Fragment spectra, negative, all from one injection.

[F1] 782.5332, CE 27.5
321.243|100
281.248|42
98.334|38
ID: Best ion formula, uncertain: C43H77NO9P-. Another ion of the same compound would help confirm this. Confidence 0.80.
Peak assignments: m/z 281.248 C18H33O2- | m/z 321.243 C20H33O3-

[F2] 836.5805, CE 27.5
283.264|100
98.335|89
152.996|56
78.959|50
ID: Ion formula C47H83NO9P-; adduct and structure open. Confidence 0.91.
Ranked candidates for C47H84NO9P [M-H]-: 0.33 CCCCCCCCC=CCC=CCC=CCC=CCCC(=O)OC(COC(=O)CCCCCCCCCCCCCCCCC)COP(=O)(O)OCC(N)C(C)=O | 0.10 CCCCCC=CCC=CCC=CCC=CCCCC(=O)NCCOP(=O)(O)OCC(COC(=O)CCCCCCCCCCCCCCCCC)OC(=O)CCC | 0.57 other
Peak assignments: m/z 78.959 O3P- | m/z 152.996 C3H6O5P- | m/z 283.264 C18H35O2-

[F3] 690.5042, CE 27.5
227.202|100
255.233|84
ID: Ion C37H73NO8P-, likely [M-H]- of C37H74NO8P; structure open. Confidence 0.86.
Ranked candidates for C37H74NO8P [M-H]-: 0.30 CCCCCCCCCCCCCCCC(=O)OCC(COP(=O)(O)OCCN(C)C)OC(=O)CCCCCCCCCCCCC | 0.24 CCCCCCCCCCCCCCCC(=O)OC(COC(=O)CCCCCCCCCCCCC)COP(=O)(O)OCCN(C)C | 0.04 CCCCCCCCCCCCCC(=O)OCC(COP(=O)(OCC)OCCN(C)C)OC(=O)CCCCCCCCCCCCC | 0.42 other
Peak assignments: m/z 227.202 C14H27O2- | m/z 255.233 C16H31O2-

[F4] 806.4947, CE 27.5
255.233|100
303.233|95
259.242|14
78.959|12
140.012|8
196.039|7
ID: Likely the lipid PE 36:4 (C41H74NO8P, [M-H+HCOONa]-). Another ion of the same compound would help confirm this. Confidence 0.79.
Peak assignments: m/z 78.959 O3P- | m/z 255.233 C16H31O2- | m/z 259.242 C19H31- | m/z 303.233 C20H31O2-

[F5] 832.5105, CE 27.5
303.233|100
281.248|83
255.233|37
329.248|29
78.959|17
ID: Likely the lipid PE 38:5 (C43H76NO8P, [M-H+HCOONa]-). Another ion of the same compound would help confirm this. Confidence 0.81.
Peak assignments: m/z 78.959 O3P- | m/z 255.233 C16H31O2- | m/z 281.248 C18H33O2- | m/z 303.233 C20H31O2- | m/z 329.248 C22H33O2-

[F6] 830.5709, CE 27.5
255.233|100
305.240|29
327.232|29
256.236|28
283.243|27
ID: Best ion formula, uncertain: C48H81NO8P-. Confidence 0.53.
Peak assignments: m/z 255.233 C16H31O2- | m/z 283.243 C21H31- | m/z 327.232 C22H31O2-

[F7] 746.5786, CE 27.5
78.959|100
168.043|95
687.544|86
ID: Best ion formula, uncertain: C41H80NO10-.

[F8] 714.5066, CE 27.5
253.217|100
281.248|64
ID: Ion C39H73NO8P-, likely [M-H]- of C39H74NO8P; structure open. Confidence 0.99.
Peak assignments: m/z 253.217 C16H29O2- | m/z 281.248 C18H33O2-
